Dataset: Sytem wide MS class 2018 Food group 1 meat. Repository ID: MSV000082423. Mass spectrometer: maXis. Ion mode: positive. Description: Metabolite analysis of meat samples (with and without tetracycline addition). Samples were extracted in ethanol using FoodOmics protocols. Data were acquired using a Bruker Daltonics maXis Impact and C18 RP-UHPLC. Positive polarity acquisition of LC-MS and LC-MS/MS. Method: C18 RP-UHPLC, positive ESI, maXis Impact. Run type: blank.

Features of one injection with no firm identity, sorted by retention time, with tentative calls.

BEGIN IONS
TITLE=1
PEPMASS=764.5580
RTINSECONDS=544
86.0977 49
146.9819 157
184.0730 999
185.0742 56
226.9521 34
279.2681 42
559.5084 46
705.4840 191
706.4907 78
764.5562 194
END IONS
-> Tentative composition C42H80NNaO7P+.
Annotated peaks: 146.9819 C2H5NaO4P+; 279.2681 C19H35O+; 705.4840 C39H71NaO7P+ (loss of C3H9N); 764.5562 precursor

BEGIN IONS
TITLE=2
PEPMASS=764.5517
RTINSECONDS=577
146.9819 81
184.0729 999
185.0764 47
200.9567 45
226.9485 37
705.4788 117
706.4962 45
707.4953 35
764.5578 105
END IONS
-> Tentative composition C42H80NNaO7P+.
Annotated peaks: 146.9819 C2H5NaO4P+; 200.9567 C4H3NaO6P+; 764.5578 precursor

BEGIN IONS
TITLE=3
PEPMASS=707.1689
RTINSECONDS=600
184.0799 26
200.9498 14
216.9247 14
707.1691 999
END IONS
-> Likely siloxane background ion. A better scan would help confirm this.

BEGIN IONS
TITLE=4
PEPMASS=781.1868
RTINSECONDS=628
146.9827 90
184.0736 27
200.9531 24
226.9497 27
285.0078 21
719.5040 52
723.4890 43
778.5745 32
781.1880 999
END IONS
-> Likely siloxane background ion. A better scan would help confirm this.

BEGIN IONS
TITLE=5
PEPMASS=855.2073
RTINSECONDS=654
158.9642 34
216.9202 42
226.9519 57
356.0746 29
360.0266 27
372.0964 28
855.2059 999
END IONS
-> Likely siloxane background ion. A better scan would help confirm this.

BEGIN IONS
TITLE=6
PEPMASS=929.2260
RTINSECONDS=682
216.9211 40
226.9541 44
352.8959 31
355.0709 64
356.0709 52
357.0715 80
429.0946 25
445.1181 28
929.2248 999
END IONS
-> Likely siloxane background ion. A better scan would help confirm this.

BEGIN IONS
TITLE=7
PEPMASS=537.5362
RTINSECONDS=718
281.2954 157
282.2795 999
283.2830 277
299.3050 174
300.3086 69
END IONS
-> Tentatively N-[2-(hexadecanoylamino)ethyl]hexadecanamide, CCCCCCCCCCCCCCCC(=O)NCCNC(=O)CCCCCCCCCCCCCCC or a related isomer (C34H68N2O2, [M+H]+).
Annotated peaks: 281.2954 C18H37N2+; 282.2795 C18H36NO+; 299.3050 C18H39N2O+
Candidates for C34H68N2O2 [M+H]+, with the chance of each: N-[2-(hexadecanoylamino)ethyl]hexadecanamide, CCCCCCCCCCCCCCCC(=O)NCCNC(=O)CCCCCCCCCCCCCCC, p=0.68; none of these, p=0.32

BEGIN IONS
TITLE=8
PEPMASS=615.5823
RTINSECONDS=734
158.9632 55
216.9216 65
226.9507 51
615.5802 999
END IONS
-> Likely inorganic or metal-containing ion.

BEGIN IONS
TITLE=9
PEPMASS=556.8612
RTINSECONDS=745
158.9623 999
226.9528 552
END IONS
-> Likely inorganic or metal-containing ion. A better scan would help confirm this.

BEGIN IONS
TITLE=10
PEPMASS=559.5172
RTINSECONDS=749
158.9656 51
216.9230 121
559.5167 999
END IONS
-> Likely inorganic or metal-containing ion. A better scan would help confirm this.

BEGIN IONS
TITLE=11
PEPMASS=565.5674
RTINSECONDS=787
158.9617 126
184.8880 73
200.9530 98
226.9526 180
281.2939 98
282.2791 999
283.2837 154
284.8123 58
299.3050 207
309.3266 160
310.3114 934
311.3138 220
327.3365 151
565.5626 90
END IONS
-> Tentatively N-[2-(hexadecanoylamino)ethyl]octadecanamide, CCCCCCCCCCCCCCCCCC(=O)NCCNC(=O)CCCCCCCCCCCCCCC or a related isomer (C36H72N2O2, [M+H]+).
Annotated peaks: 281.2939 C18H37N2+; 282.2791 C18H36NO+; 299.3050 C18H39N2O+; 309.3266 C20H41N2+; 310.3114 C20H40NO+; 327.3365 C20H43N2O+; 565.5626 precursor
Candidates for C36H72N2O2 [M+H]+, with the chance of each: N-[2-(hexadecanoylamino)ethyl]octadecanamide, CCCCCCCCCCCCCCCCCC(=O)NCCNC(=O)CCCCCCCCCCCCCCC, p=0.55; none of these, p=0.45

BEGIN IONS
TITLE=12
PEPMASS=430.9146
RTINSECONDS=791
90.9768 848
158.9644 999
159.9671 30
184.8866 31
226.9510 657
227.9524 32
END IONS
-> Likely salt cluster ion: C6H6O12Na7+.

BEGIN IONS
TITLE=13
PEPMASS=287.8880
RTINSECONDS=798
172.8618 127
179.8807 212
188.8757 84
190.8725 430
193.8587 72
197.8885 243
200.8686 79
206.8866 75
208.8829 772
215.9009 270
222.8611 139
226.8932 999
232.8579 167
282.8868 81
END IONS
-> Likely inorganic or metal-containing ion.

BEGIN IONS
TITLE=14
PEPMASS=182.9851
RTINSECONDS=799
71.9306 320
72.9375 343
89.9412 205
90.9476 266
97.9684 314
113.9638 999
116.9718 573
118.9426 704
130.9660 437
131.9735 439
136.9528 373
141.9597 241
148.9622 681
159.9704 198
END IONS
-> Likely inorganic or metal-containing ion.

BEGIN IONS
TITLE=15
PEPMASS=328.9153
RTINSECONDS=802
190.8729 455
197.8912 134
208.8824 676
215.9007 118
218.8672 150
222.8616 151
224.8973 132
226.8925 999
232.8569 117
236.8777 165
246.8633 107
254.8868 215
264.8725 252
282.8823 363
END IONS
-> Likely inorganic or metal-containing ion.
